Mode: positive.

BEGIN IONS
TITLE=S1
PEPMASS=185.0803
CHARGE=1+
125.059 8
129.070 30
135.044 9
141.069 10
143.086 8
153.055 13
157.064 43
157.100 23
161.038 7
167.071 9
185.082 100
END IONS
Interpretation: Tentative composition C9H13O4+. Elutes at 283 s.

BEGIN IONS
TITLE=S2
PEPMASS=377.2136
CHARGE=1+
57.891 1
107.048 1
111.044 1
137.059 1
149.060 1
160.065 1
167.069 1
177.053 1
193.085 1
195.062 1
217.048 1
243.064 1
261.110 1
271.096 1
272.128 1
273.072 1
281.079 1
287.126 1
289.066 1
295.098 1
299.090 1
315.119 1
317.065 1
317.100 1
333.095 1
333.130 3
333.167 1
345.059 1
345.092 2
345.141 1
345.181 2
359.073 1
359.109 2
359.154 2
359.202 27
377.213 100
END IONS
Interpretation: Likely COCCOCCOCCOCCOCCOCCOCCOC (C16H34O8, [M+Na]+). Likely class: Organooxygen compounds. This ion alone may not settle the call. Confidence 0.71. Elutes at 262 s.
Fragment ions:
  107.048 C7H7O+
  137.059 C8H9O2+
  193.085 C11H13O3+ (loss of C5H21NaO5)
  359.202 C16H32NaO7+ (loss of H2O)
  377.213 precursor

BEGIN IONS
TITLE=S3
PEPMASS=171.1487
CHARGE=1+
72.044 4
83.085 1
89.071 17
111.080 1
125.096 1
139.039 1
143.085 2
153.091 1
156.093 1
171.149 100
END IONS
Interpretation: [M+H]+ of C9H18N2O; best candidate, uncertain: 3-Cyclohexyl-1,1-dimethylurea, CN(C)C(=O)NC1CCCCC1. Confidence 0.65. Elutes at 299 s.
Fragment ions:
  72.044 C3H6NO+ (loss of C6H13N)
  83.085 C6H11+ (loss of C3H8N2O)
  89.071 C3H9N2O+ (loss of C6H10)
  171.149 precursor
Possible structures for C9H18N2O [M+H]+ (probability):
  3-Cyclohexyl-1,1-dimethylurea, CN(C)C(=O)NC1CCCCC1, p=0.65
  not listed, p=0.35

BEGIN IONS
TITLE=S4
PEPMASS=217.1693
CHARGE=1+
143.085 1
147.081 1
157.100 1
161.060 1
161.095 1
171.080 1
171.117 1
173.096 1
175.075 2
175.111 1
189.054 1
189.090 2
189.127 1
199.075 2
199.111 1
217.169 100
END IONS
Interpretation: Low-mass fragments fit 157.100 C12H13+, 143.085 C11H11+. No confident formula. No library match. Elutes at 303 s.

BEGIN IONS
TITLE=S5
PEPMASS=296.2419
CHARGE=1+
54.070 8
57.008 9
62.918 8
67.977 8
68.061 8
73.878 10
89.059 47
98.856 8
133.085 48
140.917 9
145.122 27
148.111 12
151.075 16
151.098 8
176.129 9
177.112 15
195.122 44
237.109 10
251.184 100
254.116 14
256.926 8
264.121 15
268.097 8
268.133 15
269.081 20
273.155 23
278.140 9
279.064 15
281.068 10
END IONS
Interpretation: Likely formula C14H30O5 ([M+NH4]+, ion C14H34NO5+). A better scan would help confirm this. Confidence 0.91. Elutes at 306 s.
Fragment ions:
  89.059 C4H9O2+
  133.085 C6H13O3+ (loss of C8H21NO2)
  145.122 C8H17O2+ (loss of C6H17NO3)
  195.122 C8H19O5+ (loss of C6H15N)
  251.184 C12H27O5+ (loss of C2H7N)
Possible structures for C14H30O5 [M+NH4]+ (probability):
  1-[2-[2-[2-(2-ethoxyethoxy)ethoxy]ethoxy]ethoxy]butane, CCCCOCCOCCOCCOCCOCC, p=0.32
  not listed, p=0.68

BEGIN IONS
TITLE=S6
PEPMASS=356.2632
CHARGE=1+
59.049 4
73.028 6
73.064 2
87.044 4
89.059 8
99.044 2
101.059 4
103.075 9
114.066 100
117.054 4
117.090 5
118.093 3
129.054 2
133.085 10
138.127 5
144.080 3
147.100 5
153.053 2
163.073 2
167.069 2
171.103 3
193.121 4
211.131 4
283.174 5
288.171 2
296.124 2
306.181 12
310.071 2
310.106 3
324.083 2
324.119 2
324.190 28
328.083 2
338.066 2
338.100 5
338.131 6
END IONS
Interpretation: Tentative composition C16H38NO7+. A better scan would help confirm this. Much of the strong signal is not assigned to this ion. Elutes at 246 s.

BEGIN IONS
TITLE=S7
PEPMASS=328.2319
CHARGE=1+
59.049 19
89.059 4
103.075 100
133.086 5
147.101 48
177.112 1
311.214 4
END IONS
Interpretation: Tentatively COCCOCCOCCOCCOCCOCCOC or a related isomer (C14H30O7, [M+NH4]+). Likely class: Organooxygen compounds. Confidence 0.50. Elutes at 246 s.
Fragment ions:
  59.049 C3H7O+
  103.075 C5H11O2+
  133.086 C6H13O3+ (loss of C8H21NO4)
  147.101 C7H15O3+ (loss of C7H19NO4)
Possible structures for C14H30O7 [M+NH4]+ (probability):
  COCCOCCOCCOCCOCCOCCOC, p=0.32
  COCCOCCOCCOCCCOCCOCCO, p=0.06
  OCCOCCOCCCOCCCOCCOCCO, p=0.05
  not listed, p=0.57

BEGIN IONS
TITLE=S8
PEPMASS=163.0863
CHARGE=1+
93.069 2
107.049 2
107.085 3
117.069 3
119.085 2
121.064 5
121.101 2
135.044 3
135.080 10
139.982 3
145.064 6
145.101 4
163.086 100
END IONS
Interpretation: Likely formula C9H10N2O ([M+H]+, ion C9H11N2O+). Elutes at 296 s.

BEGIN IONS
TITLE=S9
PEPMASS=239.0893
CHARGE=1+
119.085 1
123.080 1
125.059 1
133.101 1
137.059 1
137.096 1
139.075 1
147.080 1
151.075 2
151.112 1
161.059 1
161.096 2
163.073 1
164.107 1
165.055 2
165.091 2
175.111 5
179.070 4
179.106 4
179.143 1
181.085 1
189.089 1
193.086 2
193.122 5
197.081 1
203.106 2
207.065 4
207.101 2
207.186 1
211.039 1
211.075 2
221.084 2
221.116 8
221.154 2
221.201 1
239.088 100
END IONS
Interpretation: Low-mass fragments fit 165.091 C10H13O2+, 151.112 C10H15O+, 137.059 C8H9O2+, 133.101 C10H13+, 125.059 C7H9O2+, 123.080 C8H11O+, 119.085 C9H11+. No confident formula. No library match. Elutes at 282 s.

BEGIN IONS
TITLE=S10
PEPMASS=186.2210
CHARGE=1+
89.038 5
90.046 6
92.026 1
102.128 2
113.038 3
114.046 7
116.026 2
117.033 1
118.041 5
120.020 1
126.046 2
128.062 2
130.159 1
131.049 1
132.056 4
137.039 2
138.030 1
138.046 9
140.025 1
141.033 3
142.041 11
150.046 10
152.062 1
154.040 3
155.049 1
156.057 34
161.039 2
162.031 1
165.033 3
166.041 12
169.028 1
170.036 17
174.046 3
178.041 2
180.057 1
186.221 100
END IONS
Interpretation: Tentative composition C12H28N+. This spectrum alone may not be enough to confirm it. Elutes at 313 s.

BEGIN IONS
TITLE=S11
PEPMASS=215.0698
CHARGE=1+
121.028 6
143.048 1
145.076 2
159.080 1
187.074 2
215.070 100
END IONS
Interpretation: Likely formula C13H10O3 ([M+H]+, ion C13H11O3+). Confidence 0.86. Elutes at 291 s.
Fragment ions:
  121.028 C7H5O2+ (loss of C6H6O)
  143.048 C10H7O+ (loss of C3H4O2)
  159.080 C11H11O+ (loss of C2O2)
  187.074 C12H11O2+ (loss of CO)
  215.070 precursor
Possible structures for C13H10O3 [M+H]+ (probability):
  Phenyl salicylate, O=C(Oc1ccccc1)c1ccccc1O, p=0.36
  2-cyclopenta-1,3-dien-1-yl-6-hydroxy-1-benzofuran-3-one, O=C1c2ccc(O)cc2OC1C1=CC=CC1, p=0.07
  9-oxo-3,3a-dihydro-2H-cyclopenta[b]chromene-1-carbaldehyde, O=CC1=C2C(=O)c3ccccc3OC2CC1, p=0.05
  Styrolide B, C=C1C=C(C=Cc2ccc(O)cc2)C(=O)O1, p=0.03
  not listed, p=0.49

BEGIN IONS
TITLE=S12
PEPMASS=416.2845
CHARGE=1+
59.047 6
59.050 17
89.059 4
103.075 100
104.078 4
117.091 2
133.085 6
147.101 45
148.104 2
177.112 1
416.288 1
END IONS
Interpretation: Likely COCCOCCOCCOCCOCCOCCOCCOCCOC (C18H38O9, [M+NH4]+). Likely class: Organooxygen compounds. Confidence 0.78. Elutes at 270 s.
Fragment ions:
  59.050 C3H7O+
  89.059 C4H9O2+ from *COCCOC
  103.075 C5H11O2+ from *CCOCCOC
  133.085 C6H13O3+ from *COCCOCCOC
  147.101 C7H15O3+ from *CCOCCOCCOC
  416.288 precursor
Possible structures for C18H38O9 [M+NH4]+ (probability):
  COCCOCCOCCOCCOCCOCCOCCOCCOC, p=0.78
  not listed, p=0.22

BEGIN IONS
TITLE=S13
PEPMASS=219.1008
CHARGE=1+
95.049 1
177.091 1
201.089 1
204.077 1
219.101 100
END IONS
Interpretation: Likely formula C13H14O3 ([M+H]+, ion C13H15O3+). Confidence 0.89. Elutes at 319 s.
Fragment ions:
  95.049 C6H7O+ (loss of C7H8O2)
  177.091 C11H13O2+ (loss of C2H2O)
  201.089 C13H13O2+ (loss of H2O)
  204.077 C12H12O3+•
  219.101 precursor
Possible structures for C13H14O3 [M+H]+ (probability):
  1-(4-hydroxy-3-methoxyphenyl)hex-1-yn-3-one, CCCC(=O)C#Cc1ccc(O)c(OC)c1, p=0.27
  1-(4-hydroxy-3-methoxyphenyl)-4-methylpent-1-yn-3-one, COc1cc(C#CC(=O)C(C)C)ccc1O, p=0.05
  not listed, p=0.68

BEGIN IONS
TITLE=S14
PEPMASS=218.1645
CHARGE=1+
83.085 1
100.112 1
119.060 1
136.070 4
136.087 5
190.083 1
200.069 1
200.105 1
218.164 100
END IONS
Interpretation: Tentative composition C13H20N3+. Confidence 0.51. Elutes at 268 s.
Fragment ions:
  83.085 C6H11+ (loss of C7H9N3)
  100.112 C6H14N+ (loss of C7H6N2)
  119.060 C7H7N2+ (loss of C6H13N)
  136.087 C7H10N3+ (loss of C6H10)
  218.164 precursor

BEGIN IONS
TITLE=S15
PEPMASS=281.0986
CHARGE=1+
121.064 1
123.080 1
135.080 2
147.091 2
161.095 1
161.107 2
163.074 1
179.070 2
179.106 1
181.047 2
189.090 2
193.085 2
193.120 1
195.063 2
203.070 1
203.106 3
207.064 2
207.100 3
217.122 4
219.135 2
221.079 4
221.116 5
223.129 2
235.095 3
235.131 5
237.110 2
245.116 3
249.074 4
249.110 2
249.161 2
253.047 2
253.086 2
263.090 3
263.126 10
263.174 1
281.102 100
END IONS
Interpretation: Tentative composition C14H17O6+. Confidence 0.65. Elutes at 276 s.
Fragment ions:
  121.064 C8H9O+ (loss of C6H8O5)
  123.080 C8H11O+ (loss of C6H6O5)
  135.080 C9H11O+ (loss of C5H6O5)
  161.095 C11H13O+ (loss of C3H4O5)
  163.074 C10H11O2+ (loss of C4H6O4)
  179.070 C10H11O3+ (loss of C4H6O3)
  179.106 C11H15O2+ (loss of C3H2O4)
  189.090 C12H13O2+ (loss of C2H4O4)
  193.085 C11H13O3+ (loss of C3H4O3)
  203.070 C12H11O3+ (loss of C2H6O3)
  203.106 C13H15O2+ (loss of CH2O4)
  207.064 C11H11O4+ (loss of C3H6O2)
  207.100 C12H15O3+ (loss of C2H2O3)
  221.079 C12H13O4+ (loss of C2H4O2)
  235.095 C13H15O4+ (loss of CH2O2)
  249.074 C13H13O5+ (loss of CH4O)
  263.090 C14H15O5+ (loss of H2O)
  281.102 precursor

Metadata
Source given for the study: environmental samples
Instrument: LTQ Orbitrap Elite
Setting: coastal air
Latitude and longitude as deposited: 32.58 N, 117.13 W
Method: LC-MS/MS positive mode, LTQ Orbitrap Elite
Material: aerosol
Site: Imperial Beach
Project: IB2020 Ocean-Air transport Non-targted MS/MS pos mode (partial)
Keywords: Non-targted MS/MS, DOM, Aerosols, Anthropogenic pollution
